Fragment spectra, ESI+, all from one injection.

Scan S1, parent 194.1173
51.029 10.1
77.042 29.8
79.053 11.4 [C6H7+ (C5H9NO2 lost)]
107.050 69.4 [C7H7O+ (C4H9NO lost)]
135.044 100.0 [C8H7O2+ (C3H9N lost)]
151.058 7.0
152.066 8.8
164.034 7.3
178.072 7.6
192.082 5.9
-> The ion is C11H16NO2+. This scan alone may not settle the call. Retention 36.1 min.
Ranked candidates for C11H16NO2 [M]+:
- (4-carboxyphenyl)methyl-trimethylazanium, C[N+](C)(C)Cc1ccc(C(=O)O)cc1, p=0.22
- C[N+](C)(C)CC(=O)c1ccc(O)cc1 (in silico), p=0.04
- other, p=0.74

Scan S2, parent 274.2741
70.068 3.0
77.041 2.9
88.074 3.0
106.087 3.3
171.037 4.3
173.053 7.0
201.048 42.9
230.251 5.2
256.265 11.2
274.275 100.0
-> The ion is C16H36NO2+. Retention 36.1 min.

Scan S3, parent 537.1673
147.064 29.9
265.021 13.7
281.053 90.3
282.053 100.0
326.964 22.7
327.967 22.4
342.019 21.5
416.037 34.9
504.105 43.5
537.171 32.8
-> Reads as siloxane background ion. This scan alone may not settle the call. Retention 36.1 min.

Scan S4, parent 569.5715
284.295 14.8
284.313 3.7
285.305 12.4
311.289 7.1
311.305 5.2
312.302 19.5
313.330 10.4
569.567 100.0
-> Ion formula probably C36H74NO3+. The selected precursor is its M+1 isotope peak. Retention 36.1 min.

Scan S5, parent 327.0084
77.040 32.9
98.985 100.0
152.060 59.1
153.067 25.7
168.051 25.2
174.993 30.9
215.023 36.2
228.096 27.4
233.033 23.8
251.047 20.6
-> C9H19Cl3O4P+; most likely C9H18Cl3O4P as [M+H]+. No structure assigned. Retention 36.1 min.

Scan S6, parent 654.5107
120.086 4.5
311.295 100.0 [C20H39O2+]
637.488 3.5
-> Ion formula probably C34H72NO10+. This scan alone may not settle the call. Retention 36.1 min.
Ranked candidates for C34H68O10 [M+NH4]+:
- CCCCCCCCCCCCCCCCCC(=O)OCCOCCOCCOCCOCCOCCOCCOCCO, p=0.23
- other, p=0.77

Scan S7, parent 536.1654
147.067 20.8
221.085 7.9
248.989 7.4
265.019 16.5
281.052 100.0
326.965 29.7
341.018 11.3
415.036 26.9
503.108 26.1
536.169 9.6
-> Reads as siloxane background ion. Retention 36.2 min.

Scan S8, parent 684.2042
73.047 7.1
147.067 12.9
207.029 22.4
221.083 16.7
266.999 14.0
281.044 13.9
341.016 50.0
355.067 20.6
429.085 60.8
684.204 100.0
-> Reads as siloxane background ion. Retention 36.2 min.

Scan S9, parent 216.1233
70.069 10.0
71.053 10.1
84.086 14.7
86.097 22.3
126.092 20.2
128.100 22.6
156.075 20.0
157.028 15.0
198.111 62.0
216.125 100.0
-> Ion formula probably C10H18NO4+. Retention 36.2 min.

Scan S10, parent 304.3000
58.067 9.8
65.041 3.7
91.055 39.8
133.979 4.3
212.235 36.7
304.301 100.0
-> Ion formula probably C21H38N+. This spectrum alone may not be enough to confirm it. Retention 36.2 min.

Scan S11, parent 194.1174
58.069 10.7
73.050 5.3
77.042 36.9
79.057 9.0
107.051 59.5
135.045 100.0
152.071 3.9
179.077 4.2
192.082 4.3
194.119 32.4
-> The ion is C11H16NO2+. This scan alone may not settle the call. Retention 36.2 min.

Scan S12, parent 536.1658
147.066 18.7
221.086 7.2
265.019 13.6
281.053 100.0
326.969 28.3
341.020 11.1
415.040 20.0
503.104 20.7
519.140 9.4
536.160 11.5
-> Reads as siloxane background ion. Retention 36.2 min.

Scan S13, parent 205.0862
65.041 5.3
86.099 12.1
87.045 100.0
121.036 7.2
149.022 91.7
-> C12H13O3+; most likely C12H12O3 as [M+H]+. No structure assigned. Retention 36.3 min.

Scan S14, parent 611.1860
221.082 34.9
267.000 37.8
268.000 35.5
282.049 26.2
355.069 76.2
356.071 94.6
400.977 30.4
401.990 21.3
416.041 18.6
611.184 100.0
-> Reads as siloxane background ion. Retention 36.3 min.

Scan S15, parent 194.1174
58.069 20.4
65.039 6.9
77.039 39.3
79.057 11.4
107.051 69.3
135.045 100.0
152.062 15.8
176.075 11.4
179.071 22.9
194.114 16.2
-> The ion is C11H16NO2+. This scan alone may not settle the call. Retention 36.6 min.

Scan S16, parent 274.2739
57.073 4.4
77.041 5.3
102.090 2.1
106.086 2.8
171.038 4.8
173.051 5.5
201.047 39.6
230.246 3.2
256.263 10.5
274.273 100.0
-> The ion is C16H36NO2+. Retention 36.6 min.

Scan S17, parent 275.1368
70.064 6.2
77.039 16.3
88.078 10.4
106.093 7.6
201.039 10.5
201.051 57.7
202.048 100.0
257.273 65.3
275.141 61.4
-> Low-mass fragments fit 77.039 C6H5+, 70.064 C4H8N+. No confident formula. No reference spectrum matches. Retention 36.7 min.

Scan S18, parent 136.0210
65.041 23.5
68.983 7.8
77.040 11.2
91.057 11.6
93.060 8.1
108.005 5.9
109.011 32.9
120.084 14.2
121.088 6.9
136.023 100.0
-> The ion is C7H6NS+. Retention 36.7 min.

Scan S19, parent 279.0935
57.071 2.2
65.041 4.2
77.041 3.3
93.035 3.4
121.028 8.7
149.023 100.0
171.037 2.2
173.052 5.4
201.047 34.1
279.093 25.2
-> The ion is C18H16OP+. Much of the strong signal is not assigned to this ion. Retention 36.7 min.

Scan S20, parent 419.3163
57.073 10.2
71.087 15.2 [C5H11+]
85.100 13.5
149.024 100.0 [C8H5O3+]
-> C26H43O4+; most likely C26H42O4 as [M+H]+. No structure assigned. Retention 36.7 min.
Ranked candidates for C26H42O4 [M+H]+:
- Diisononyl phthalate, CC(C)CCCCCCOC(=O)c1ccccc1C(=O)OCCCCCCC(C)C, p=0.30
- Bis(3,5,5-trimethylhexyl) phthalate, CC(CCOC(=O)c1ccccc1C(=O)OCCC(C)CC(C)(C)C)CC(C)(C)C, p=0.05
- bis(2,4-dimethylheptyl) benzene-1,2-dicarboxylate, CCCC(C)CC(C)COC(=O)c1ccccc1C(=O)OCC(C)CC(C)CCC, p=0.03
- other, p=0.62

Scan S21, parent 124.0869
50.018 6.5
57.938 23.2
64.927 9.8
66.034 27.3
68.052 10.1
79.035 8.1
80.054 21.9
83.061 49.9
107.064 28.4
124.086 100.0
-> Ion formula probably C6H10N3+. This spectrum alone may not be enough to confirm it. Retention 36.7 min.

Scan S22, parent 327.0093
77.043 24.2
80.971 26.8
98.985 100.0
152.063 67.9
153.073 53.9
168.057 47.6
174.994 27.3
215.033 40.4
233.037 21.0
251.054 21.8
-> Ion formula probably C9H19Cl3O4P+. This scan alone may not settle the call. Retention 36.7 min.

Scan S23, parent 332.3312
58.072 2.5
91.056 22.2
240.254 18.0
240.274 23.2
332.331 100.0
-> The ion is C23H42N+. This scan alone may not settle the call. Retention 36.7 min.

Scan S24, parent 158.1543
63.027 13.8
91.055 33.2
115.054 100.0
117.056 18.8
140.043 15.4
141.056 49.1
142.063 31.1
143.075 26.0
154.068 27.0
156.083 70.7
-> No confident formula. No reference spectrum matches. Retention 36.7 min.

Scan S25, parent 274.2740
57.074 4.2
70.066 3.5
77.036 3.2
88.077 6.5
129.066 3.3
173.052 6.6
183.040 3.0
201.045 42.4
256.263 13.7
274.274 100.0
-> The ion is C16H36NO2+. Retention 36.7 min.

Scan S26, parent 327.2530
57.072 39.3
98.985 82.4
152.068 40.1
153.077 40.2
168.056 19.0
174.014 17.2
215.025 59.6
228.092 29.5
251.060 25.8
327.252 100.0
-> Ion formula probably C19H35O4+. This spectrum alone may not be enough to confirm it. Much of the strong signal is not assigned to this ion. Retention 37.3 min.

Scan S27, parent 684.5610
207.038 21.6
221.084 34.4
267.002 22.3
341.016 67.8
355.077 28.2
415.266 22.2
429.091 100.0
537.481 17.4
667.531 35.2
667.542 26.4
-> Reads as siloxane background ion. This scan alone may not settle the call. Retention 37.4 min.

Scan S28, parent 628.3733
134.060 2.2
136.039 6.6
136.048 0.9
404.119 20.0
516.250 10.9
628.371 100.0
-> Best structure, with high confidence: Bemotrizinol, CCCCC(CC)COc1ccc(-c2nc(-c3ccc(OC)cc3)nc(-c3ccc(OCC(CC)CCCC)cc3O)n2)c(O)c1 (C38H49N3O5, [M+H]+). Retention 37.5 min.

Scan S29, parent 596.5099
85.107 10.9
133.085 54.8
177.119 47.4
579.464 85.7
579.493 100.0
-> Ion formula probably C32H70NO8+. Retention 37.6 min.

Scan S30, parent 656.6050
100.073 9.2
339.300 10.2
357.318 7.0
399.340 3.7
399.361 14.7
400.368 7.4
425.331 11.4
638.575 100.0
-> Ion formula probably C39H79N2O5+. The selected precursor is its M+1 isotope peak. Retention 37.6 min.

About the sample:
Source given for the study: vinegar
MS platform: Agilent 5977B,  TripleTOF5600
Sample metadata: material: commercial vinegar
Dataset: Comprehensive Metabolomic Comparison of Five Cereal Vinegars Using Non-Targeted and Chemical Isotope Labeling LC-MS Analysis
Tags: GC-MS, LC-MS
